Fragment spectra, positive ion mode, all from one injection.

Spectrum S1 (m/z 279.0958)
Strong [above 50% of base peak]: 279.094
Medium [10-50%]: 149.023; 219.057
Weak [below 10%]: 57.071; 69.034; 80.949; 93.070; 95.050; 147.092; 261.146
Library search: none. No confident formula. By mass alone: 147.092 C9H11N2+, 95.050 C6H7O+, 93.070 C7H9+, 69.034 C4H5O+. RT = 183 s

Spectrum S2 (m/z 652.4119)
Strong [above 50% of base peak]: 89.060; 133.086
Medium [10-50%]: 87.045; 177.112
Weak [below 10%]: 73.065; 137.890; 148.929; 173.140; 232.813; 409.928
[M+NH4]+ of C28H58O15, probably HO-PEG14-OH, OCCOCCOCCOCCOCCOCCOCCOCCOCCOCCOCCOCCOCCOCCO. Likely class: Organooxygen compounds. Confidence 0.85. RT = 189 s.
Assigned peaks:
177.112: C8H17O4+ (piece *CCOCCOCCOCCO)
133.086: C6H13O3+ (piece *CCOCCOCCO)
89.060: C4H9O2+ (piece *CCOCCO)
87.045: C4H7O2+
Ranked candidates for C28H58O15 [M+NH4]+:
HO-PEG14-OH, OCCOCCOCCOCCOCCOCCOCCOCCOCCOCCOCCOCCOCCOCCO: 85%
something else: 15%

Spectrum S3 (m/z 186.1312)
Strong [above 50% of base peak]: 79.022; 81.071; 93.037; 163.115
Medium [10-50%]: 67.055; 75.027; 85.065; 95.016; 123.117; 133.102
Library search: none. No confident formula. By mass alone: 123.117 C9H15+, 81.071 C6H9+, 67.055 C5H7+. RT = 191 s

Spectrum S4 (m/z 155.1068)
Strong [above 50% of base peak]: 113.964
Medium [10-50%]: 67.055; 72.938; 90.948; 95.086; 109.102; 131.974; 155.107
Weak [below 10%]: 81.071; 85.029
Likely formula C9H14O2 ([M+H]+, ion C9H15O2+). Much of the strong signal is not assigned to this ion. RT = 191 s

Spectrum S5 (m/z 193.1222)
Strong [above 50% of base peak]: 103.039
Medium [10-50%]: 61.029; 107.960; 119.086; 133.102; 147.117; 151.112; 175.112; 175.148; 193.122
Ion formula C12H17O2+; adduct and structure open. RT = 194 s

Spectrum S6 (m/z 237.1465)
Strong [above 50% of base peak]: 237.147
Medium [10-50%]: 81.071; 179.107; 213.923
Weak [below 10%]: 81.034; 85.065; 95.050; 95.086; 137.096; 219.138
Best ion formula, uncertain: C12H22NaO3+. This spectrum alone may not be enough to confirm it. Confidence 0.52. RT = 200 s.
Assigned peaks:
237.147: C12H22NaO3+ (precursor)
137.096: C9H13O+
95.086: C7H11+
95.050: C6H7O+
85.065: C5H9O+
81.071: C6H9+
81.034: C5H5O+

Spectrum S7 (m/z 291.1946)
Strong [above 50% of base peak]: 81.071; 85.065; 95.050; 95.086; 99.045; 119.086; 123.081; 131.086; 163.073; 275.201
Best ion formula, uncertain: C18H27O3+. Confidence 0.78. RT = 203 s.
Assigned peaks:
131.086: C10H11+
123.081: C8H11O+
119.086: C9H11+
99.045: C5H7O2+
95.086: C7H11+
95.050: C6H7O+
85.065: C5H9O+
81.071: C6H9+

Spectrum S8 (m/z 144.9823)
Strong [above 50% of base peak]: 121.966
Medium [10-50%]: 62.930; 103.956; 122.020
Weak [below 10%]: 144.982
Likely inorganic or metal-containing ion. Confidence 0.80. RT = 203 s

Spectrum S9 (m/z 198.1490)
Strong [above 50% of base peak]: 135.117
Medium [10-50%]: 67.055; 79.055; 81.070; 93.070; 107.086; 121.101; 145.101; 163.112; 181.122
Ion formula C11H20NO2+; adduct and structure open. A better scan would help confirm this. Confidence 0.96. RT = 204 s.
Assigned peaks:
181.122: C11H17O2+ (loss of NH3)
163.112: C11H15O+ (loss of H2O + NH3)
145.101: C11H13+ (loss of 2 H2O + NH3)
135.117: C10H15+ (loss of CH5NO2)
121.101: C9H13+ (loss of C2H7NO2)
107.086: C8H11+ (loss of C3H9NO2)
93.070: C7H9+
81.070: C6H9+
79.055: C6H7+
67.055: C5H7+

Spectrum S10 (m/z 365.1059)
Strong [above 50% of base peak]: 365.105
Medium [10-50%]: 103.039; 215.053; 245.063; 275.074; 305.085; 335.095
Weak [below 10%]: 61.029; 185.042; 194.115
[M+Na]+ of C12H22O11; probably Melibiose, OCC1OC(OCC2OC(O)C(O)C(O)C2O)C(O)C(O)C1O or a near isomer. Likely class: Organooxygen compounds. Confidence 0.75. RT = 206 s.
Assigned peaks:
365.105: C12H22NaO11+ (precursor)
335.095: C11H20NaO10+ (loss of CH2O)
305.085: C10H18NaO9+ (loss of C2H4O2)
275.074: C9H16NaO8+ (loss of C3H6O3)
245.063: C8H14NaO7+
215.053: C7H12NaO6+
185.042: C6H10NaO5+
103.039: C4H7O3+
61.029: C2H5O2+
Ranked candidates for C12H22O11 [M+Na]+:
Melibiose, OCC1OC(OCC2OC(O)C(O)C(O)C2O)C(O)C(O)C1O: 16%
CC(=O)OCOCOCOCOCOCOCOCOC(C)=O: 9%
something else: 75%

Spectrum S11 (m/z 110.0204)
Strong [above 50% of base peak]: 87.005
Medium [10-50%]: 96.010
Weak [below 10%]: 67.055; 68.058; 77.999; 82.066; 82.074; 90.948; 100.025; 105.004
Likely magnesium adduct ion: MgC2H4N3O+. Confidence 0.92. RT = 208 s

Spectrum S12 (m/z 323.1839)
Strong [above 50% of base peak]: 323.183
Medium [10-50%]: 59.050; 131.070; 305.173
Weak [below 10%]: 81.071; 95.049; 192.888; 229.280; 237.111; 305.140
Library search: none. No confident formula. By mass alone: 131.070 C6H11O3+, 95.049 C6H7O+, 81.071 C6H9+, 59.050 C3H7O+. RT = 209 s

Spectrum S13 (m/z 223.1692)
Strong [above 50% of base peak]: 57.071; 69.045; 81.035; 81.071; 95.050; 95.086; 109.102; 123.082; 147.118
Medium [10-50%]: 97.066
Ion formula C14H23O2+; adduct and structure open. Confidence 0.99. RT = 214 s.
Assigned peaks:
147.118: C11H15+ (loss of C3H8O2)
123.082: C8H11O+
109.102: C8H13+
97.066: C6H9O+
95.086: C7H11+
95.050: C6H7O+
81.071: C6H9+
81.035: C5H5O+
57.071: C4H9+

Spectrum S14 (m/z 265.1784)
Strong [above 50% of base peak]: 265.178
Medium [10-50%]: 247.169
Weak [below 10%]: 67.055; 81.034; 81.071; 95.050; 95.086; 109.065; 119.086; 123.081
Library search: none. No confident formula. Mass differences fit H2O to 247.169. By mass alone: 123.081 C8H11O+, 119.086 C9H11+, 109.065 C7H9O+, 95.086 C7H11+, 95.050 C6H7O+, 81.071 C6H9+, 67.055 C5H7+. RT = 215 s

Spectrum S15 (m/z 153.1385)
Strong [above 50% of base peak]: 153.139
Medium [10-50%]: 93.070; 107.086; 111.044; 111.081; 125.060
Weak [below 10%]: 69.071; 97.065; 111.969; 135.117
Best ion formula, uncertain: C9H17N2+. This spectrum alone may not be enough to confirm it. RT = 216 s

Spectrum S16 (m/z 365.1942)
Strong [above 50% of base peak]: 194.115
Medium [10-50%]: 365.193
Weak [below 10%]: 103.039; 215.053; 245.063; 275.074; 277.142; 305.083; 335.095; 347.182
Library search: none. Candidate ion formulas, none certain: C18H30NaO6+, score 0.14. RT = 218 s

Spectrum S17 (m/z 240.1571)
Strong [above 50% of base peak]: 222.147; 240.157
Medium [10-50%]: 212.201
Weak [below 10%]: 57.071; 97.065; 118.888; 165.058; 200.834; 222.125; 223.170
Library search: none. Candidate ion formulas, none certain: C11H23NNaO3+, score 0.21. Mass differences fit H2O to 222.147. RT = 220 s

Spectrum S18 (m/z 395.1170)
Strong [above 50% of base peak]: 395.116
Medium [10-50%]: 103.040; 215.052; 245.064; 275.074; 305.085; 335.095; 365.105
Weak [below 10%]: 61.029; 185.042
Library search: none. Candidate ion formulas, none certain: C13H24NaO12+, score 0.12. By mass alone: 103.040 C4H7O3+, 61.029 C2H5O2+. RT = 220 s

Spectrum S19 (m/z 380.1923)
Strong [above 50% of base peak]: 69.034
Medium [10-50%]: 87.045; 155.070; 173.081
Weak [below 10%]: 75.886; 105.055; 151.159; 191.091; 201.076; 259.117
[M+NH4]+ of C16H26O9, probably CC(O)CC(=O)OC(C)CC(=O)OC(C)CC(=O)OC(C)CC(=O)O. Confidence 0.78. RT = 225 s.
Assigned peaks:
173.081: C8H13O4+
155.070: C8H11O3+
105.055: C4H9O3+
87.045: C4H7O2+
69.034: C4H5O+
Ranked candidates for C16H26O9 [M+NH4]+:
CC(O)CC(=O)OC(C)CC(=O)OC(C)CC(=O)OC(C)CC(=O)O: 78%
something else: 22%

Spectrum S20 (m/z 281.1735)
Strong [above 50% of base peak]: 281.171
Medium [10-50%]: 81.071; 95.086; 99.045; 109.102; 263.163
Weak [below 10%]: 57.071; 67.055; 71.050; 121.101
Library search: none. Candidate ion formulas, none certain: C10H26N4O3P+, score 0.10; C14H26NaO4+, score 0.09. By mass alone: 109.102 C8H13+, 99.045 C5H7O2+, 95.086 C7H11+, 81.071 C6H9+, 71.050 C4H7O+, 67.055 C5H7+, 57.071 C4H9+. RT = 226 s

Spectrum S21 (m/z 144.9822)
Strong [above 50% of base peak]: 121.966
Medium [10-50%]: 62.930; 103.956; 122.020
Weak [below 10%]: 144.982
Likely inorganic or metal-containing ion. Confidence 0.80. RT = 226 s

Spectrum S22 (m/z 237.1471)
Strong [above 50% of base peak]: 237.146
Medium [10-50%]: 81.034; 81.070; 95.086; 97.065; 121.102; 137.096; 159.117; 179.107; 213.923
Best ion formula, uncertain: C12H22NaO3+. This spectrum alone may not be enough to confirm it. Confidence 0.76. RT = 226 s.
Assigned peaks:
237.146: C12H22NaO3+ (precursor)
159.117: C12H15+ (loss of H7NaO3)
137.096: C9H13O+
121.102: C9H13+
97.065: C6H9O+
95.086: C7H11+
81.070: C6H9+
81.034: C5H5O+

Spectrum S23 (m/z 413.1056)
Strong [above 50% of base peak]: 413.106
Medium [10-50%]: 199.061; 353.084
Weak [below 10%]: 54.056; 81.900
Likely formula C16H22O11 ([M+Na]+, ion C16H22NaO11+). RT = 227 s

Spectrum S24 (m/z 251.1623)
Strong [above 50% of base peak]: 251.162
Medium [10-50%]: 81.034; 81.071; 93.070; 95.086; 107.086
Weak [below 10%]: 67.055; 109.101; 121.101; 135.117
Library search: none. No confident formula. By mass alone: 121.101 C9H13+, 109.101 C8H13+, 95.086 C7H11+, 81.071 C6H9+, 67.055 C5H7+. RT = 231 s

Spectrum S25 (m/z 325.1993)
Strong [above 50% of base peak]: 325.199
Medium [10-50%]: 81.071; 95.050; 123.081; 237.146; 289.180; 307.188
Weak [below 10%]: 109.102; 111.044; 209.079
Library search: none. No confident formula. Mass differences fit 2 H2O to 289.180. By mass alone: 123.081 C8H11O+, 111.044 C6H7O2+, 109.102 C8H13+, 95.050 C6H7O+, 81.071 C6H9+. RT = 232 s

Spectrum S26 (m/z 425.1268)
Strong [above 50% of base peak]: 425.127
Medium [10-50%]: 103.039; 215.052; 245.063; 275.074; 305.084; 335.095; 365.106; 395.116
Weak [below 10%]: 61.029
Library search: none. No confident formula. Mass differences fit C2H4O2 to 365.106, C6H12O6 to 245.063. By mass alone: 103.039 C4H7O3+. RT = 233 s

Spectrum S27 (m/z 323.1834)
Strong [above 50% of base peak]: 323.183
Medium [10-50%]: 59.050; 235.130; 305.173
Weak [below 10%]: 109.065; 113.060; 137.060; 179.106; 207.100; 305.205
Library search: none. No confident formula. Mass differences fit H2O to 305.173. By mass alone: 113.060 C6H9O2+, 109.065 C7H9O+. RT = 233 s

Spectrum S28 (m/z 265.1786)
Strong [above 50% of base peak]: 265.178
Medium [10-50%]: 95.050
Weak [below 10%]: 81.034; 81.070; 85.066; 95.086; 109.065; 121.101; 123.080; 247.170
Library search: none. No confident formula. Mass differences fit H2O to 247.170. By mass alone: 121.101 C9H13+, 109.065 C7H9O+, 95.086 C7H11+, 95.050 C6H7O+, 85.066 C5H9O+, 81.070 C6H9+, 81.034 C5H5O+. RT = 236 s

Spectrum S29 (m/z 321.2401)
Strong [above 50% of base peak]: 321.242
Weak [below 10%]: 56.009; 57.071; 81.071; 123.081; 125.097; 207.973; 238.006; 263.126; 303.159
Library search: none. No confident formula. By mass alone: 125.097 C8H13O+, 81.071 C6H9+. RT = 239 s

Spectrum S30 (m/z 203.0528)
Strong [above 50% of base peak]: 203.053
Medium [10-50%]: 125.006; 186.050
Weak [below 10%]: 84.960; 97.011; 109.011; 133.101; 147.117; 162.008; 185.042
[M+H]+ of C12H10OS; best candidate, uncertain: Diphenylsulfoxide, [O-][S+](c1ccccc1)c1ccccc1. Likely class: Benzene and substituted derivatives. Confidence 0.64. RT = 240 s.
Assigned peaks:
203.053: C12H11OS+ (precursor)
186.050: C12H10S+•
185.042: C12H9S+ (loss of H2O)
125.006: C6H5OS+ (loss of C6H6)
109.011: C6H5S+ (loss of C6H6O)
97.011: C5H5S+
Ranked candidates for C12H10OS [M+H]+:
Diphenylsulfoxide, [O-][S+](c1ccccc1)c1ccccc1: 64%
something else: 36%

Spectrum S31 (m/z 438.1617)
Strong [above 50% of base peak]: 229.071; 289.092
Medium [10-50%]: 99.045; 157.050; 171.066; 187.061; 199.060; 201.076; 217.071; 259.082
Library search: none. No confident formula. By mass alone: 99.045 C5H7O2+. RT = 243 s

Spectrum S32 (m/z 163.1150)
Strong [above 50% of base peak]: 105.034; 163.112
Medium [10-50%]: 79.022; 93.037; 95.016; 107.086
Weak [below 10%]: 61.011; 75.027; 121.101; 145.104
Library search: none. No confident formula. RT = 245 s

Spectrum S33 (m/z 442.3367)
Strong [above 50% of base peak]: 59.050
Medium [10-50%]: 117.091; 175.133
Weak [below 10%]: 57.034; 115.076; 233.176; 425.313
[M+NH4]+ of C21H44O8, probably PPG (7), CC(O)COC(C)COC(C)COC(C)COC(C)COC(C)COC(C)CO. Likely class: Organooxygen compounds. Confidence 0.86. RT = 247 s.
Assigned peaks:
175.133: C9H19O3+
117.091: C6H13O2+
59.050: C3H7O+
57.034: C3H5O+
Ranked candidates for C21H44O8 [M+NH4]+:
PPG (7), CC(O)COC(C)COC(C)COC(C)COC(C)COC(C)COC(C)CO: 86%
CC(O)COCC(C)OCC(C)OCC(C)OCC(C)OCC(C)OCC(C)O: 3%
something else: 11%

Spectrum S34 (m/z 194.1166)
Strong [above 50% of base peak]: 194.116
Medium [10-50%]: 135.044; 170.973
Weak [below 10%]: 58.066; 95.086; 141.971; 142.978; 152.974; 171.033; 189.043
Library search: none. No confident formula. Mass differences fit C3H9N to 135.044. By mass alone: 95.086 C7H11+. RT = 248 s

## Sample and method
MS platform: Q Exactive
Sample: dose: 10 ug/ml
Data set: samples run for paper
Tags: negative mode
